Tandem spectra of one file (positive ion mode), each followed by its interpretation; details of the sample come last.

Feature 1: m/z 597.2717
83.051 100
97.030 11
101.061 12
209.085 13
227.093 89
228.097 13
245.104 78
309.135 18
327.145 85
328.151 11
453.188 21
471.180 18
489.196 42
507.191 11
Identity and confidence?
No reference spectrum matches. Formula: undetermined. Low-mass fragments fit 101.061 C5H9O2+, 97.030 C5H5O2+, 83.051 C5H7O+. Observed at 6.5 min.

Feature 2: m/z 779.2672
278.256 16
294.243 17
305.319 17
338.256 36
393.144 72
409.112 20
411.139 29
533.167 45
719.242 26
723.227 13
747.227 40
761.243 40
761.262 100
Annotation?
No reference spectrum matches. Formula: undetermined. Losses from the precursor: H2O to 761.262, C2H4O2 to 719.242. Observed at 6.4 min.

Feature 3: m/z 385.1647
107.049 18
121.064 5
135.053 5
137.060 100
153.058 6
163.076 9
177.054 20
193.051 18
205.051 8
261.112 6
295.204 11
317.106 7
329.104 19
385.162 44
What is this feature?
Tentatively COc1ccc(C2COc3cc(OC)c(CC=C(C)C)c(O)c3C2=O)c(O)c1 or a related isomer (C22H24O6, [M+H]+). Class: Isoflavonoids. Confidence 0.51. Observed at 6.3 min.

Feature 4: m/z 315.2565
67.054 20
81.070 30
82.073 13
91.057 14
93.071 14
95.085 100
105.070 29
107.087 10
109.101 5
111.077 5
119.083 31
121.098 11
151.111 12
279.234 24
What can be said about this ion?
Ion formula probably C18H35O4+. A better scan would help confirm this. Confidence 0.80. Observed at 6.5 min.

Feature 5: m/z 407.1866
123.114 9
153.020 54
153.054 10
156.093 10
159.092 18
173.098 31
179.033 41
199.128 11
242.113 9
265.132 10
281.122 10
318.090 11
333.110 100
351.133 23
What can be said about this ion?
Peaks explained: 333.110 C21H17O4+, 179.033 C9H7O4+, 153.020 C7H5O4+. Ion formula probably C25H27O5+. Confidence 0.59. Observed at 6.5 min.

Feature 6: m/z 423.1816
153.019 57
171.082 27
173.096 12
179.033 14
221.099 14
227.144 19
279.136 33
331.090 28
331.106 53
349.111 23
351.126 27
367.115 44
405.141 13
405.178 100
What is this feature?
Ion formula probably C25H27O6+. Observed at 6.5 min.

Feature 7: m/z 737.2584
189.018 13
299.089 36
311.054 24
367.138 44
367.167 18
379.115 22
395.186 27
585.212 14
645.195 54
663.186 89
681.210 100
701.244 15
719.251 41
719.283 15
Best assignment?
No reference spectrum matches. Formula candidates: C42H41O12+ 0.53; C40H42NaO12+ 0.09; C37H41N2O14+ 0.08. If right, neutral C42H40O12, [M+H]+. Losses from the precursor: H2O to 719.251. Observed at 6.3 min.

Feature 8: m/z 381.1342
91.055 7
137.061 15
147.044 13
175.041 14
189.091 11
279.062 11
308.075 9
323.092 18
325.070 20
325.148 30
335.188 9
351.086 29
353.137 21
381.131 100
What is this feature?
Ion formula probably C22H21O6+. May be an in-source fragment. Confidence 0.78. Observed at 6.3 min.

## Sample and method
Source given for the study: unidentified soil organisms
MS platform: TripleTOF 5600
Sample: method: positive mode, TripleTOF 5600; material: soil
Study: Nitrogen deposition soil samples
